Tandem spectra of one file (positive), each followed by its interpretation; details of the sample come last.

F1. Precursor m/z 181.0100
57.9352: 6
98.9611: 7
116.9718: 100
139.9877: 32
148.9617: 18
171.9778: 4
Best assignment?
Likely inorganic or metal-containing ion. Observed at 11.0 min.

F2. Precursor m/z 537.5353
281.2943: 22 <C18H37N2+>
282.2787: 100 <C18H36NO+>
283.2810: 6
299.3062: 21 <C18H39N2O+>
What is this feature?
[M+H]+ of C34H68N2O2; a weak lead is N-[2-(hexadecanoylamino)ethyl]hexadecanamide, CCCCCCCCCCCCCCCC(=O)NCCNC(=O)CCCCCCCCCCCCCCC or something close to it. Class: Fatty Acyls. Observed at 11.1 min.
Possible structures for C34H68N2O2 [M+H]+ (probability): N-[2-(hexadecanoylamino)ethyl]hexadecanamide, CCCCCCCCCCCCCCCC(=O)NCCNC(=O)CCCCCCCCCCCCCCC, p=68%; other, p=32%

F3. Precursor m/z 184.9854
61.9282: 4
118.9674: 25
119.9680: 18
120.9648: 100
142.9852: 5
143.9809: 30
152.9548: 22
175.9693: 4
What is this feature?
Likely inorganic or metal-containing ion. Observed at 11.3 min.

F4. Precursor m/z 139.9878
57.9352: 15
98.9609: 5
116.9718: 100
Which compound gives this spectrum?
Likely inorganic or metal-containing ion. Observed at 11.4 min.

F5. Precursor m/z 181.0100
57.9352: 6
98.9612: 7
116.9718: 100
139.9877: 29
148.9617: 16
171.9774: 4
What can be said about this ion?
Likely inorganic or metal-containing ion. Observed at 11.5 min.

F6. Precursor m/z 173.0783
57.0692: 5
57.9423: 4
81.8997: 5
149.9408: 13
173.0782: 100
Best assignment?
Likely inorganic or metal-containing ion. A better scan would help confirm this. Observed at 11.7 min.

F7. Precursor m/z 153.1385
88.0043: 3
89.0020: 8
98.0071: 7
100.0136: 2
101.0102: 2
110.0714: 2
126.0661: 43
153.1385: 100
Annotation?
Tentative composition C9H17N2+. A better scan would help confirm this. Observed at 11.7 min.

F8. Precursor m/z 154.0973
72.9374: 17
89.0021: 5
113.9638: 17
117.0797: 4
126.0661: 100 <C5H8N3O+>
131.9743: 8
154.0973: 76 <C7H12N3O+ (precursor)>
What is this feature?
Ion C7H12N3O+, likely [M+H]+ of C7H11N3O; structure open. Observed at 11.7 min.
Possible structures for C7H11N3O [M+H]+ (probability): 4-ethoxy-6-methylpyrimidin-2-amine, CCOc1cc(C)nc(N)n1, p=12%; other, p=88%

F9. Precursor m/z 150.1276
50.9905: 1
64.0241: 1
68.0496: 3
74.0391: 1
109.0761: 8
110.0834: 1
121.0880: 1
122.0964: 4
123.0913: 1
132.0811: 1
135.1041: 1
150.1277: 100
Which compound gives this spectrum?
The ion is C10H16N+. Observed at 11.7 min.

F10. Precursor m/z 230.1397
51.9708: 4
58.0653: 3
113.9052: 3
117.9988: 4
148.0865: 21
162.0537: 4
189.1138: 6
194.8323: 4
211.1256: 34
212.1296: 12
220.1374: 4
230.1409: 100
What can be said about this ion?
The ion is C12H16N5+. A better scan would help confirm this. Observed at 11.7 min.

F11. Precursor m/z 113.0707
69.0450: 53 <C3H5N2+>
72.9373: 5
83.0604: 11 <C4H7N2+>
113.0708: 100 <C5H9N2O+ (precursor)>
What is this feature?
Tentatively OCCn1ccnc1 (C5H8N2O, [M+H]+). Class: Azoles. Observed at 11.7 min.
Possible structures for C5H8N2O [M+H]+ (probability): OCCn1ccnc1, p=57%; other, p=43%

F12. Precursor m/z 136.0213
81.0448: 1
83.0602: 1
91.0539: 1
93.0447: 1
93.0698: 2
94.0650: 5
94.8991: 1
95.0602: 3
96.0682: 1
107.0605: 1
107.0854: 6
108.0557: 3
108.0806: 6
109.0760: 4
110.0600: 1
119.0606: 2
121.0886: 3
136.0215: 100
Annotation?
Tentative composition C7H6NS+. This spectrum alone may not be enough to confirm it. Observed at 11.7 min.

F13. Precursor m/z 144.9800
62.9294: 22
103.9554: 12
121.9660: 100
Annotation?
Likely inorganic or metal-containing ion. A better scan would help confirm this. Observed at 11.8 min.

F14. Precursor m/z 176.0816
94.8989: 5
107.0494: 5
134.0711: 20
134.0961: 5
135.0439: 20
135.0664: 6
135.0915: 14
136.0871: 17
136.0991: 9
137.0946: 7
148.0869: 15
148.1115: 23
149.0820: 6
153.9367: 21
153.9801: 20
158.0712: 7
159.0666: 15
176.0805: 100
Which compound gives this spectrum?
Tentative composition C9H10N3O+. Another ion of the same compound would help confirm this. Observed at 11.8 min.

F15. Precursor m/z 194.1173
58.0656: 20 <C3H8N+>
107.0490: 4 <C7H7O+>
135.0439: 62 <C8H7O2+>
135.1167: 3 <C10H15+>
194.1173: 100 <C11H16NO2+ (precursor)>
Which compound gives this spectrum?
[M]+ of C11H16NO2; a weak lead is (4-carboxyphenyl)methyl-trimethylazanium, C[N+](C)(C)Cc1ccc(C(=O)O)cc1 or something close to it. Observed at 11.8 min.
Possible structures for C11H16NO2 [M]+ (probability): (4-carboxyphenyl)methyl-trimethylazanium, C[N+](C)(C)Cc1ccc(C(=O)O)cc1, p=34%; (3-carboxyphenyl)methyl-trimethylazanium, C[N+](C)(C)Cc1cccc(C(=O)O)c1, p=6%; other, p=60%

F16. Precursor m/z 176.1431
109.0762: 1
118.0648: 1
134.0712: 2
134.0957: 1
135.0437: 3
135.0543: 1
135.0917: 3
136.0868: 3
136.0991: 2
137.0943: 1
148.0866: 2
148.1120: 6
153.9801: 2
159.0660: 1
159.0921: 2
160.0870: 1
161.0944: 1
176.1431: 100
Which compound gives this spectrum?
Tentative composition C12H18N+. Observed at 11.8 min.

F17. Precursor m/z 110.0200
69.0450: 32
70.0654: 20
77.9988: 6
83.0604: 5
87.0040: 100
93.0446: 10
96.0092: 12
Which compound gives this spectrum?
No formula scored well. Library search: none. Observed at 11.8 min.

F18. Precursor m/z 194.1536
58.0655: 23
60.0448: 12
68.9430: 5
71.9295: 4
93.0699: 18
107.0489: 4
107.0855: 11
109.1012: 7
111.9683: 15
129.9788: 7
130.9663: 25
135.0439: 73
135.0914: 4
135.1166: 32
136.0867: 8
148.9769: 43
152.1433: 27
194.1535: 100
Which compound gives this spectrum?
Ion C12H20NO+, likely [M+H]+ of C12H19NO; structure open. Observed at 11.8 min.

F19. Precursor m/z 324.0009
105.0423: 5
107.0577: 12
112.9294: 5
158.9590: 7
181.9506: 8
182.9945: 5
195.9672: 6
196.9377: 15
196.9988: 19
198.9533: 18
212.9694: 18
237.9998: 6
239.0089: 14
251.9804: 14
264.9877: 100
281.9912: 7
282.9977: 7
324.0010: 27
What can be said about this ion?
Ranked ion formulas (unconfirmed): C10H11ClF3KNO3+ 0.11. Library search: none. Observed at 11.8 min.

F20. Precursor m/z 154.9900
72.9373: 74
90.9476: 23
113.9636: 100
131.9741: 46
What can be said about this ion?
Likely inorganic or metal-containing ion. Observed at 11.8 min.

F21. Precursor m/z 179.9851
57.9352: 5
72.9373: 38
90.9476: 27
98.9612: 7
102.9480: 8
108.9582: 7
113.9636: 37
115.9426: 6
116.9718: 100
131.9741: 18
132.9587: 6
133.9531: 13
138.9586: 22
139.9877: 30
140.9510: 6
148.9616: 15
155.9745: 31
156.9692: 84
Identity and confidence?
Reads as iron adduct ion (FeC5H6N3O+). Observed at 11.8 min.

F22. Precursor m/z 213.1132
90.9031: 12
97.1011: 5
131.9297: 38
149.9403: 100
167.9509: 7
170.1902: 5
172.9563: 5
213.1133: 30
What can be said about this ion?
Likely inorganic or metal-containing ion. Observed at 11.8 min.

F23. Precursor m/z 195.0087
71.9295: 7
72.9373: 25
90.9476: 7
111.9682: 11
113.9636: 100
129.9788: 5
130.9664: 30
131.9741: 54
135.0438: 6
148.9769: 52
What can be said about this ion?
Likely inorganic or metal-containing ion. Observed at 11.8 min.

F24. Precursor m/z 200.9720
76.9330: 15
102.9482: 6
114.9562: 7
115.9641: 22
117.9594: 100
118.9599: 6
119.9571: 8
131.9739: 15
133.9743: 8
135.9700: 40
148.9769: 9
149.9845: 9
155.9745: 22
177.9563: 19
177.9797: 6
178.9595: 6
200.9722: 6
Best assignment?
Likely inorganic or metal-containing ion. Observed at 11.8 min.

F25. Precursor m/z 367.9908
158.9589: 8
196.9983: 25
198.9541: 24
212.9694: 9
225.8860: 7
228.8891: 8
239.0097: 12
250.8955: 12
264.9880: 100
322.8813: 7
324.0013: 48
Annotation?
Reads as iron adduct ion (FeC9H14NO11+). Observed at 11.8 min.

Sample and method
Organism or sample type: Rattus norvegicus
MS platform: Q Exactive
Preparation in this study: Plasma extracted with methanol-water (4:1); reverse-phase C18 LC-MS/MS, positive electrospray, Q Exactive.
Sample: time: day 60; treatment: prebiotic diet; method: C18 reverse phase, positive mode, Q Exactive; extract: methanol-water (4:1); material: blood plasma; latitude and longitude as deposited: 40.10 N, 102.50 W; light cycle: circadian disruption; strain: Sprague-Dawley
Title: ONR Primary - Rat - plasma
